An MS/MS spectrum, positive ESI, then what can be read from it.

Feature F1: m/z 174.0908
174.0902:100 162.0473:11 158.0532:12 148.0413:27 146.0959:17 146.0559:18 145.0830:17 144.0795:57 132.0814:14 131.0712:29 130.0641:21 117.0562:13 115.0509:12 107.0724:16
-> Precursor loses CO to 146.0959, CH2O to 144.0795. By mass alone: 132.0814 C9H10N+. Retention 39 s.

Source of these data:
Species: Homo sapiens
Acquired on: maXis
Study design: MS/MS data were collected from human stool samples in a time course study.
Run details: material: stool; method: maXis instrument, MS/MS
Study: Human Stool Study from Human Stool
Keywords: Human, Time Course, Stool
